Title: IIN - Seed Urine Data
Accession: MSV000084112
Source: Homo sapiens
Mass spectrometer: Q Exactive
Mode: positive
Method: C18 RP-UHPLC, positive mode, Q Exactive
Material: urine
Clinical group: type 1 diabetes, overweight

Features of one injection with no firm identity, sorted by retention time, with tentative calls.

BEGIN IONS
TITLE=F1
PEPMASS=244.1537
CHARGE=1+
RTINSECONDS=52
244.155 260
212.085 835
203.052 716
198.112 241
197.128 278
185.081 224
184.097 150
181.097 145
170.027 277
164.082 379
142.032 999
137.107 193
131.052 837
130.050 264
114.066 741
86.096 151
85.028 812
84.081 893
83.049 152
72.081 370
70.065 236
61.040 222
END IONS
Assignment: Precursor loses C2H6O to 198.112, C3H9N to 185.081. Composition C12H22NO4+; not identified further. This scan alone may not settle the call.

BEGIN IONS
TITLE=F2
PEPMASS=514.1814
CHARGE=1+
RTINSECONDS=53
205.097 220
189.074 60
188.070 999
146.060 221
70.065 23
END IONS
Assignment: Candidate ion formulas, none certain: C25H28N3O9+ (score 0.43, explains 85%). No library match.

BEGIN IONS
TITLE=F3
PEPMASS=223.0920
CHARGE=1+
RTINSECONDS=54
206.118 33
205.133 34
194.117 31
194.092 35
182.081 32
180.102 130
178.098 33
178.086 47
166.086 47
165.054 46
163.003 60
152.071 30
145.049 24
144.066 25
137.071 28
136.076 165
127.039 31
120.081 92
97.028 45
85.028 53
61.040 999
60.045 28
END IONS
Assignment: Precursor loses C6H10O5 to 61.040. [M+H]+ of C7H14N2O6; a weak lead is NC(=O)NC1OC(CO)C(O)C(O)C1O or something close to it. Class: Organooxygen compounds.
Candidates for C7H14N2O6 [M+H]+, with the chance of each: NC(=O)NC1OC(CO)C(O)C(O)C1O 38% | something else 62%

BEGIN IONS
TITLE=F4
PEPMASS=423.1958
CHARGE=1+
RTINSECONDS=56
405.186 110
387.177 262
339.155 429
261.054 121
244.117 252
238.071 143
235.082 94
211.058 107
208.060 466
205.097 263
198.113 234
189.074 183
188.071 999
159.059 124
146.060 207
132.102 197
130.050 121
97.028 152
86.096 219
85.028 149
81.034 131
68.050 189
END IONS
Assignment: Precursor loses H2O to 405.186. By mass alone: 132.102 C6H14NO2+, 130.050 C5H8NO3+, 97.028 C5H5O2+, 86.096 C5H12N+, 85.028 C4H5O2+, 81.034 C5H5O+, 68.050 C4H6N+. Possible markers: 86.096 (leucine or isoleucine immonium). Formula: undetermined. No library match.

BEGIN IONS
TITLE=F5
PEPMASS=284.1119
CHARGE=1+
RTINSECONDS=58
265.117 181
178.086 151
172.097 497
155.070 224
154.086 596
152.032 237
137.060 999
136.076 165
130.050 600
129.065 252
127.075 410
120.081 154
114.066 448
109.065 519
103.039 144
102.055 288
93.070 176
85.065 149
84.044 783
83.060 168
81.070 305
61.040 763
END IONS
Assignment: Precursor loses C5H7NO3 to 155.070. Main product ions: 172.097 C8H14NO3+, 154.086 C8H12NO2+, 137.060 C8H9O2+, 130.050 C5H8NO3+, 109.065 C7H9O+, 84.044 C4H6NO+. Best ion formula, uncertain: C13H18NO6+.

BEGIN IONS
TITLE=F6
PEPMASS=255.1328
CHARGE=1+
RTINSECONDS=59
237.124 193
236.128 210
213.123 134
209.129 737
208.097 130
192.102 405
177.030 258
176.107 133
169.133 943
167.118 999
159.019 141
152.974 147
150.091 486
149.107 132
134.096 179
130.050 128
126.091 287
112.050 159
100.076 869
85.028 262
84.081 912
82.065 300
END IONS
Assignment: Precursor loses C2H2O to 213.123, CH2O2 to 209.129, C3H2O3 to 169.133, C5H7NO3 to 126.091. Assigned ions: 169.133 C9H17N2O+, 167.118 C9H15N2O+, 84.081 C5H10N+. Likely formula C12H18N2O4 ([M+H]+, ion C12H19N2O4+). Class: Carboxylic acids and derivatives.
Candidates for C12H18N2O4 [M+H]+, with the chance of each: CC#CC(=O)NCCCCC(NC(C)=O)C(=O)O (in silico) 10% | 2-acetamido-6-(5-oxo-2H-pyrrol-1-yl)hexanoic acid, CC(=O)NC(CCCCN1CC=CC1=O)C(=O)O 7% | something else 83%

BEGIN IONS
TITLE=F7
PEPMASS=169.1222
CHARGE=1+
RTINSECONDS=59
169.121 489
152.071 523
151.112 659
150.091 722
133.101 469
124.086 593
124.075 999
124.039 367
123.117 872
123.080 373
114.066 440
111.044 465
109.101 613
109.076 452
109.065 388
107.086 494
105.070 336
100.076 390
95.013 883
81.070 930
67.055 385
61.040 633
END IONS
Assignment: Precursor loses H2O to 151.112, 2 H2O to 133.101, CH2O2 to 123.117, C2H4O2 to 109.101. By mass alone: 151.112 C10H15O+, 124.086 C6H10N3+, 124.075 C7H10NO+, 123.117 C9H15+, 111.044 C6H7O2+, 109.101 C8H13+, 107.086 C8H11+, 81.070 C6H9+. Formula: undetermined. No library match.

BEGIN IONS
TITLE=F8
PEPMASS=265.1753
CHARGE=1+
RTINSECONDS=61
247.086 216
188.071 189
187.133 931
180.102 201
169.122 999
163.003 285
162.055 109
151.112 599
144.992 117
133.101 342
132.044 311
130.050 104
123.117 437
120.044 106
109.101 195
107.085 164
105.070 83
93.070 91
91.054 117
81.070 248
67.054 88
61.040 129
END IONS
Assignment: By mass alone: 105.070 C8H9+, 93.070 C7H9+, 81.070 C6H9+, 67.054 C5H7+. Candidate ion formulas, none certain: C11H25N2O5+ (score 0.25, explains 79%). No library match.

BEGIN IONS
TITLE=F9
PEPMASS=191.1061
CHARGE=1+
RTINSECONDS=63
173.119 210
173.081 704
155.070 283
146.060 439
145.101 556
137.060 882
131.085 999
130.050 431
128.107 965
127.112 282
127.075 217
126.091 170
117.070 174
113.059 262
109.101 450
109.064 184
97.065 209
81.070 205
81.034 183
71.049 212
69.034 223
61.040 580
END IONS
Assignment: Precursor loses CH2O2 to 145.101, C2H4O2 to 131.085, C6H6 to 113.059. Best ion formula, uncertain: C12H15O2+.

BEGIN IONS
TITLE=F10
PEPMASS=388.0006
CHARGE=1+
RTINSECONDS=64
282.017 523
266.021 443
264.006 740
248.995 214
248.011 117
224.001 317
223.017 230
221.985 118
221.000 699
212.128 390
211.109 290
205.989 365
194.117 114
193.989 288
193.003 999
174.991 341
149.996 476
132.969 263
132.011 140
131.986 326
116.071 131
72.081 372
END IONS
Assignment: Probably not a sample metabolite as such: iron adduct ion, FeC18H10N3O4+.

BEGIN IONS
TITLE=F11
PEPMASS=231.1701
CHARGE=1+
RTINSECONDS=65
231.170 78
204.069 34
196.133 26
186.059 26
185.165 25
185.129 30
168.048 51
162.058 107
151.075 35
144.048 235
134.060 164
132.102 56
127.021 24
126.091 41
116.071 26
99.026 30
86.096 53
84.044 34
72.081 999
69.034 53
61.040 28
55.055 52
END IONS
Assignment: Fragments: 132.102 C6H14NO2+, 86.096 C5H12N+, 72.081 C4H10N+, 69.034 C4H5O+. Likely formula C11H22N2O3 ([M+H]+, ion C11H23N2O3+). Class: Carboxylic acids and derivatives.
Candidates for C11H22N2O3 [M+H]+, with the chance of each: Valylleucine, CC(C)CC(NC(=O)C(N)C(C)C)C(=O)O 22% | ValylIsoleucine, CCC(C)C(NC(=O)C(N)C(C)C)C(=O)O 11% | something else 67%

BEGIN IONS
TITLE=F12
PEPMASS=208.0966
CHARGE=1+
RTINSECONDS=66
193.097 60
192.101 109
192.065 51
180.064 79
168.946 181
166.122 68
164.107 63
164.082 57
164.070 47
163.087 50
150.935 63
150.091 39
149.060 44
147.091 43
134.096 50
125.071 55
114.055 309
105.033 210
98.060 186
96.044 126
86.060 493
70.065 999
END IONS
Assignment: Best ion formula, uncertain: C11H14NO3+.

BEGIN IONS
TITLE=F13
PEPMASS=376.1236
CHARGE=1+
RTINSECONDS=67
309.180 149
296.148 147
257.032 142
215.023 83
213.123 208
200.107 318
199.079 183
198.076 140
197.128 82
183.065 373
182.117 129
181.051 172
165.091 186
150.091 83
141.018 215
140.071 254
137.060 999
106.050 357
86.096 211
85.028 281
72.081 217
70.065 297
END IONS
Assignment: Fragment formulas: 200.107 C13H14NO+, 183.065 C9H11O4+, 137.060 C8H9O2+, 85.028 C4H5O2+. Best ion formula, uncertain: C15H22NO10+.

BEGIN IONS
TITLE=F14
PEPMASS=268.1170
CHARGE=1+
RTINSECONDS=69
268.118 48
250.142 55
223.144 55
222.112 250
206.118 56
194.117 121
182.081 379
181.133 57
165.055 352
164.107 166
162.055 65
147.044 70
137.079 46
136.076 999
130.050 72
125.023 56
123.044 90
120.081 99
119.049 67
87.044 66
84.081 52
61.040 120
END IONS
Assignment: Precursor loses CH2O2 to 222.112, C2H2O3 to 194.117, C5H8O4 to 136.076. [M+H]+ of C13H17NO5; a weak lead is O=C(CCCO)NC(Cc1ccc(O)cc1)C(=O)O or something close to it. Class: Carboxylic acids and derivatives.

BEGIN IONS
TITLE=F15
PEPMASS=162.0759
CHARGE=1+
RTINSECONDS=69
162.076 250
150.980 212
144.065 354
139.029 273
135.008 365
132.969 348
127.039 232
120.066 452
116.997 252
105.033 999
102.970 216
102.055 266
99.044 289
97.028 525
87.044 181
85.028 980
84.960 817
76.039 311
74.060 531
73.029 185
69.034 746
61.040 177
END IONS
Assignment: Precursor loses H2O to 144.065, H2O + NH3 to 127.039, C2H2O to 120.066, C2H4O2 to 102.055. Assigned ions: 144.065 C6H10NO3+, 120.066 C4H10NO3+, 97.028 C5H5O2+, 85.028 C4H5O2+, 74.060 C3H8NO+, 69.034 C4H5O+. Composition C6H12NO4+; not identified further.
